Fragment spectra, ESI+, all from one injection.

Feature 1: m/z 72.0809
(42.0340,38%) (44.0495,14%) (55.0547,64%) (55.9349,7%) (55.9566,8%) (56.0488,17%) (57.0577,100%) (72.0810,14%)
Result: Ion C4H10N+, likely [M+H]+ of C4H9N; structure open.
Fragment ions: 72.0810 = C4H10N+ precursor; 56.0488 = C3H6N+ loss of CH4; 55.0547 = C4H7+ loss of NH3; 44.0495 = C2H6N+ loss of C2H4; 42.0340 = C2H4N+ loss of C2H6

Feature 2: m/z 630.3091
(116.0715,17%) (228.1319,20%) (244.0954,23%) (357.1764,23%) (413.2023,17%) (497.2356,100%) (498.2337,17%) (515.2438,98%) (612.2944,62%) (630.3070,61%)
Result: Unknown.

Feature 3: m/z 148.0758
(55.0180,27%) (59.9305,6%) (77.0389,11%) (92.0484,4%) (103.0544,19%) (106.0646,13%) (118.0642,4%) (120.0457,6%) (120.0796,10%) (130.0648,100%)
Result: Ion C9H10NO+, likely [M+H]+ of C9H9NO; structure open.
Fragment ions: 130.0648 = C9H8N+ loss of H2O; 118.0642 = C8H8N+ loss of CH2O; 106.0646 = C7H8N+ loss of C2H2O; 103.0544 = C8H7+ loss of CH3NO; 92.0484 = C6H6N+ loss of C3H4O; 77.0389 = C6H5+ loss of C3H5NO; 55.0180 = C3H3O+ loss of C6H7N

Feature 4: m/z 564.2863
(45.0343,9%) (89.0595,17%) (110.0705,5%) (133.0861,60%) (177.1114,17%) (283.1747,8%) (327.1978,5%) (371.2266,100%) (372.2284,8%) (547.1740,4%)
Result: By mass alone: 133.0861 C6H13O3+, 89.0595 C4H9O2+.

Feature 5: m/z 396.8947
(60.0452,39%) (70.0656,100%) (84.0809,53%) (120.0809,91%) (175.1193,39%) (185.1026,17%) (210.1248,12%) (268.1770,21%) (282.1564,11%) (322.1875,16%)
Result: By mass alone: 120.0809 C8H10N+, 84.0809 C5H10N+, 70.0656 C4H8N+.

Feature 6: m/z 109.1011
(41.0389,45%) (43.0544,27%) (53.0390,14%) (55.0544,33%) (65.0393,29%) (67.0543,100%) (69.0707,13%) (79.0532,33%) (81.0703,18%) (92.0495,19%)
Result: Tentative composition C8H13+. The call may need more than this one scan.
Fragment ions: 81.0703 = C6H9+ loss of C2H4; 79.0532 = C6H7+ loss of C2H6; 69.0707 = C5H9+ loss of C3H4; 67.0543 = C5H7+ loss of C3H6; 65.0393 = C5H5+ loss of C3H8; 55.0544 = C4H7+ loss of C4H6; 53.0390 = C4H5+ loss of C4H8; 43.0544 = C3H7+ loss of C5H6; 41.0389 = C3H5+ loss of C5H8

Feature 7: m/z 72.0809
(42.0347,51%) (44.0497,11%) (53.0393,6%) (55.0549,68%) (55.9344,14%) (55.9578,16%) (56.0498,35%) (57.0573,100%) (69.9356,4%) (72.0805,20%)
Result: Ion C4H10N+, likely [M+H]+ of C4H9N; structure open.
Fragment ions: 72.0805 = C4H10N+ precursor; 56.0498 = C3H6N+ loss of CH4; 55.0549 = C4H7+ loss of NH3; 44.0497 = C2H6N+ loss of C2H4; 42.0347 = C2H4N+ loss of C2H6

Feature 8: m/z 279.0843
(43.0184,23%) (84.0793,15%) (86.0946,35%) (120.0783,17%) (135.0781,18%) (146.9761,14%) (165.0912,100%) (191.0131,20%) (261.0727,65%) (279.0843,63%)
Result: Neutral losses: H2O to 261.0727. By mass alone: 165.0912 C10H13O2+, 43.0184 C2H3O+.

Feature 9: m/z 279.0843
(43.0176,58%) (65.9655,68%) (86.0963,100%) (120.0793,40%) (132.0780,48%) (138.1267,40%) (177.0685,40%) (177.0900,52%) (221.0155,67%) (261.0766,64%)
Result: By mass alone: 86.0963 C5H12N+, 43.0176 C2H3O+.

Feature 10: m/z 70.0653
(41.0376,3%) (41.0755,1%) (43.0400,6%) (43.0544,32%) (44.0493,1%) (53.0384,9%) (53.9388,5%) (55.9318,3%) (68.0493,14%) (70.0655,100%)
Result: Ion formula C4H8N+; adduct and structure open.
Fragment ions: 70.0655 = C4H8N+ precursor; 53.0384 = C4H5+ loss of NH3; 43.0544 = C3H7+ loss of HCN; 41.0376 = C3H5+ loss of CH3N

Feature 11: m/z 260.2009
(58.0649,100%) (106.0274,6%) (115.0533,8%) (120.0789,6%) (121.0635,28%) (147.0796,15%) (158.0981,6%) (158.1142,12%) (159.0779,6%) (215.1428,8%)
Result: Candidate ion formulas, none certain: C17H26NO+ (score 0.55, explains 39%). Under C17H26NO+: fragment formulas: 215.1428 C15H19O+, 147.0796 C10H11O+, 115.0533 C9H7+, 58.0649 C3H8N+.

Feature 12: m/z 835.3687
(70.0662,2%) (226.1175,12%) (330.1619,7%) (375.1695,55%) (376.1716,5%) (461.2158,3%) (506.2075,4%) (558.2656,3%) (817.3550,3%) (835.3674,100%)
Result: Tentative composition C34H59N8O12S2+.
Fragment ions: 835.3674 = C34H59N8O12S2+ precursor; 817.3550 = C34H57N8O11S2+ loss of H2O; 226.1175 = C10H16N3O3+

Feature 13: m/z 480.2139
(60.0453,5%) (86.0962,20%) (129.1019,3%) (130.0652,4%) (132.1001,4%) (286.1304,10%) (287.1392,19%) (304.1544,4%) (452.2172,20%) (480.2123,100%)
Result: Neutral losses: CO to 452.2172. By mass alone: 130.0652 C9H8N+, 129.1019 C6H13N2O+, 86.0962 C5H12N+.

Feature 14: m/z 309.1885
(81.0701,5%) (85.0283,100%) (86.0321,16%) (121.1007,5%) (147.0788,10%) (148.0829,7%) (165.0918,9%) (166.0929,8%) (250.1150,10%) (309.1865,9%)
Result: Tentative composition C17H26NO4+. What was isolated is the M+1 isotope of that ion.

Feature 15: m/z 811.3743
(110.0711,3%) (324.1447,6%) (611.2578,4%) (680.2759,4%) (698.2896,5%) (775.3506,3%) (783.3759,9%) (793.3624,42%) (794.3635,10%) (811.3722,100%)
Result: Neutral losses: H2O to 793.3624, CO to 783.3759. By mass alone: 110.0711 C5H8N3+.

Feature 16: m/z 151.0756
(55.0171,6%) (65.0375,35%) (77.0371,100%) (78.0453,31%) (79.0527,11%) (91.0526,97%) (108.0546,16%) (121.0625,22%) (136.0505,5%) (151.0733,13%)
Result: Tentative composition C9H11O2+. The call may need more than this one scan. Some main peaks are unassigned, so the spectrum may be mixed.

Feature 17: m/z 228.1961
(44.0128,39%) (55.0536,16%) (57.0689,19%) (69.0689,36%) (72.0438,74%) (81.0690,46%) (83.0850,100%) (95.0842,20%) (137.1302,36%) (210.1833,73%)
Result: Tentative composition C13H26NO2+. The call may need more than this one scan.
Fragment ions: 83.0850 = C6H11+; 81.0690 = C6H9+; 72.0438 = C3H6NO+; 69.0689 = C5H9+; 57.0689 = C4H9+; 55.0536 = C4H7+; 44.0128 = CH2NO+
Possible structures for C13H25NO2 [M+H]+ (probability): CCNC(=O)C1(O)CC(C)CCC1C(C)C 0.07; CCNC(=O)C1CC(CO)CCC1C(C)C (in silico) 0.03; other 0.90

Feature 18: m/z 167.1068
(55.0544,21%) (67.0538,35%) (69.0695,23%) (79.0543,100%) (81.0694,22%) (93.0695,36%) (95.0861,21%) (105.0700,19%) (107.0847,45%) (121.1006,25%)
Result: Ion C10H15O2+, likely [M+H]+ of C10H14O2; structure open.
Fragment ions: 121.1006 = C9H13+ loss of CH2O2; 107.0847 = C8H11+ loss of C2H4O2; 105.0700 = C8H9+ loss of C2H6O2; 95.0861 = C7H11+ loss of C3H4O2; 93.0695 = C7H9+ loss of C3H6O2; 81.0694 = C6H9+ loss of C4H6O2; 79.0543 = C6H7+ loss of C4H8O2; 69.0695 = C5H9+ loss of C5H6O2; 67.0538 = C5H7+; 55.0544 = C4H7+

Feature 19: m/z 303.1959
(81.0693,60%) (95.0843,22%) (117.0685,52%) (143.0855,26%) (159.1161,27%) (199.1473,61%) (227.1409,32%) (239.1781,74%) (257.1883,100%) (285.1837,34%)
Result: Ion formula C19H27O3+; adduct and structure open.
Fragment ions: 285.1837 = C19H25O2+ loss of H2O; 239.1781 = C18H23+ loss of CH2O2 + H2O; 199.1473 = C15H19+; 159.1161 = C12H15+; 143.0855 = C11H11+; 81.0693 = C6H9+

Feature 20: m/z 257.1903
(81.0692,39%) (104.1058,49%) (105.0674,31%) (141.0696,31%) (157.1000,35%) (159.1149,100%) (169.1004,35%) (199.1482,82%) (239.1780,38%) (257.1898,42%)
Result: Neutral losses: H2O to 239.1780. By mass alone: 169.1004 C13H13+, 141.0696 C11H9+, 81.0692 C6H9+.

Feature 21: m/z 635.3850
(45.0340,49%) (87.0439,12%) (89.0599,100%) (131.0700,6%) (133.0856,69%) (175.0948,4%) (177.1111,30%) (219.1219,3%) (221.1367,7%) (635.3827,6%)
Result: [M+H]+ of C28H58O15, probably HO-PEG14-OH, OCCOCCOCCOCCOCCOCCOCCOCCOCCOCCOCCOCCOCCOCCO.
Fragment ions: 635.3827 = C28H59O15+ precursor; 177.1111 = C8H17O4+; 133.0856 = C6H13O3+; 131.0700 = C6H11O3+; 89.0599 = C4H9O2+; 87.0439 = C4H7O2+; 45.0340 = C2H5O+
Possible structures for C28H58O15 [M+H]+ (probability): HO-PEG14-OH, OCCOCCOCCOCCOCCOCCOCCOCCOCCOCCOCCOCCOCCOCCO 0.80; other 0.20

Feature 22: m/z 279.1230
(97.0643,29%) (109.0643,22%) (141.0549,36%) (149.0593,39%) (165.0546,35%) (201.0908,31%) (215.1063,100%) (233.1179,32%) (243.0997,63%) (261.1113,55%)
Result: Ion C15H19O5+, likely [M+H]+ of C15H18O5; structure open.
Fragment ions: 261.1113 = C15H17O4+ loss of H2O; 233.1179 = C14H17O3+ loss of CH2O2; 215.1063 = C14H15O2+ loss of CH2O2 + H2O; 201.0908 = C13H13O2+ loss of C2H6O3; 165.0546 = C9H9O3+; 149.0593 = C9H9O2+; 141.0549 = C7H9O3+; 109.0643 = C7H9O+; 97.0643 = C6H9O+
Possible structures for C15H18O5 [M+H]+ (probability): Nigbeauvin D, CC=CC=CC1OC=C2C(=CC(=O)C(C)(O)C2O)C1O 0.17; other 0.83

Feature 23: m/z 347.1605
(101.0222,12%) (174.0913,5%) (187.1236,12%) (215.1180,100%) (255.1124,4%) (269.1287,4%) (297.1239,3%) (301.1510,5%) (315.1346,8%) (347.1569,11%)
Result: Ion C18H23N2O5+, likely [M+H]+ of C18H22N2O5; structure open.
Fragment ions: 347.1569 = C18H23N2O5+ precursor; 315.1346 = C17H19N2O4+ loss of CH4O; 215.1180 = C13H15N2O+; 187.1236 = C12H15N2+; 174.0913 = C11H12NO+; 101.0222 = C4H5O3+

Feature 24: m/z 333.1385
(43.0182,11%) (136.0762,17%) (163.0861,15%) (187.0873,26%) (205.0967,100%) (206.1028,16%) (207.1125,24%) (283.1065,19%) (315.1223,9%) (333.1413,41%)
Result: By mass alone: 136.0762 C8H10NO+, 43.0182 C2H3O+.

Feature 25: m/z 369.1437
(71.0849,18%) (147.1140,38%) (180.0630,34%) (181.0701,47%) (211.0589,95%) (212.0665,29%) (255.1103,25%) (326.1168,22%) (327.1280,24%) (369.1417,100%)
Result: By mass alone: 71.0849 C5H11+.

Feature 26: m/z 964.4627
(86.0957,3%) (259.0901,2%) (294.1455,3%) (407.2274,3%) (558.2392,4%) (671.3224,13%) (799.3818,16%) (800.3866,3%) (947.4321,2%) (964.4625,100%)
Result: Neutral losses: NH3 to 947.4321. By mass alone: 86.0957 C5H12N+.

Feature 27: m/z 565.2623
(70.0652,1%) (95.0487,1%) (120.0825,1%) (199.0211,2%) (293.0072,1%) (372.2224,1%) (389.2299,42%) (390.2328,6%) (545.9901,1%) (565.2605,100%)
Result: Ion C27H42NaO11+, likely [M+Na]+ of C27H42O11; structure open. Class: Steroids and steroid derivatives. This ion alone may not settle the call.
Fragment ions: 565.2605 = C27H42NaO11+ precursor; 389.2299 = C21H34NaO5+; 199.0211 = C6H8NaO6+

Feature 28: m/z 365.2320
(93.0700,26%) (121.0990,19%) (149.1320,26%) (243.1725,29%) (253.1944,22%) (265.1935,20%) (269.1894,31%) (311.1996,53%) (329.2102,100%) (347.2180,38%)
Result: Ion C21H33O5+, likely [M+H]+ of C21H32O5; structure open.
Fragment ions: 329.2102 = C21H29O3+ loss of 2 H2O; 311.1996 = C21H27O2+ loss of 3 H2O; 269.1894 = C19H25O+ loss of C2H8O4; 253.1944 = C19H25+; 149.1320 = C11H17+; 93.0700 = C7H9+
Possible structures for C21H32O5 [M+H]+ (probability): Tetrahydrocortisone, CC12CCC(O)CC1CCC1C2C(=O)CC2(C)C1CCC2(O)C(=O)CO 0.38; 5beta-dihydrocortisol, CC12CCC(=O)CC1CCC1C2C(O)CC2(C)C1CCC2(O)C(=O)CO 0.06; 18-Hydroxy-11-dehydrotetrahydrocorticosterone, CC12CCC(O)CC1CCC1C2C(=O)CC2(CO)C(C(=O)CO)CCC12 0.05; other 0.51

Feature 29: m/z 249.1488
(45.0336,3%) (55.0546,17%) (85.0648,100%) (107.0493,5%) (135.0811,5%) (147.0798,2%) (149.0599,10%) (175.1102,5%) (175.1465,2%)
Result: Tentative composition C15H21O3+. The call may need more than this one scan.
Fragment ions: 149.0599 = C9H9O2+; 135.0811 = C9H11O+; 107.0493 = C7H7O+; 85.0648 = C5H9O+; 55.0546 = C4H7+

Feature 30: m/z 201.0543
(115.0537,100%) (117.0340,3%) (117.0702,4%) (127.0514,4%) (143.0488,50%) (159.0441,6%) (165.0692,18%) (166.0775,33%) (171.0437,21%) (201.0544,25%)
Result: Ion formula C12H9O3+; adduct and structure open. Class: Benzodioxoles.
Fragment ions: 201.0544 = C12H9O3+ precursor; 171.0437 = C11H7O2+ loss of CH2O; 159.0441 = C10H7O2+ loss of C2H2O; 143.0488 = C10H7O+ loss of C2H2O2; 115.0537 = C9H7+ loss of C3H2O3
Possible structures (probability): Piperic Acid, O=C(O)C=CC=Cc1ccc2c(c1)OCO2 as [M+H-H2O]+ 0.30; 4-(1,3-benzodioxol-5-ylmethylidene)cyclobut-2-en-1-one, O=C1C=CC1=Cc1ccc2c(c1)OCO2 as [M+H]+ 0.03; other 0.67

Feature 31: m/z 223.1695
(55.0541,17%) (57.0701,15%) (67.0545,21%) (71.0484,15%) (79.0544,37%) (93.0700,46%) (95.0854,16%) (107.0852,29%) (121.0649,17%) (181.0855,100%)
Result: Ion formula C14H23O2+; adduct and structure open.
Fragment ions: 121.0649 = C8H9O+; 107.0852 = C8H11+; 95.0854 = C7H11+; 93.0700 = C7H9+; 79.0544 = C6H7+; 71.0484 = C4H7O+; 67.0545 = C5H7+; 57.0701 = C4H9+; 55.0541 = C4H7+

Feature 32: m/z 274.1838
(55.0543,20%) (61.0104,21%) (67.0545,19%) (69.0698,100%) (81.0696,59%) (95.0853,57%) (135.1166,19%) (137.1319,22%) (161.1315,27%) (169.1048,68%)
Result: Tentative composition C14H28NO2S+.
Fragment ions: 169.1048 = C10H17S+; 161.1315 = C12H17+; 137.1319 = C10H17+; 135.1166 = C10H15+; 95.0853 = C7H11+; 81.0696 = C6H9+; 69.0698 = C5H9+; 67.0545 = C5H7+; 61.0104 = C2H5S+; 55.0543 = C4H7+

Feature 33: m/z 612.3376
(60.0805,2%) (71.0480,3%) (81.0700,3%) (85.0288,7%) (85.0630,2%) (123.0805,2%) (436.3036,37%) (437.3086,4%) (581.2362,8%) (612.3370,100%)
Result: Neutral losses: C6H8O6 to 436.3036. By mass alone: 123.0805 C8H11O+, 85.0288 C4H5O2+, 81.0700 C6H9+, 60.0805 C3H10N+.

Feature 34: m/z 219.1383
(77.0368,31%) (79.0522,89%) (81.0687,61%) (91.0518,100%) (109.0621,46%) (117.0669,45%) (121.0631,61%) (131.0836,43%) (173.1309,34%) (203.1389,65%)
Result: Tentative composition C14H19O2+. The call may need more than this one scan. Some main peaks are unassigned, so the spectrum may be mixed.

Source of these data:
Species: Homo sapiens
Mass spectrometer: 6545 Q-TOF LC/MS
Sample metadata: dose: 50 uL injection
Study: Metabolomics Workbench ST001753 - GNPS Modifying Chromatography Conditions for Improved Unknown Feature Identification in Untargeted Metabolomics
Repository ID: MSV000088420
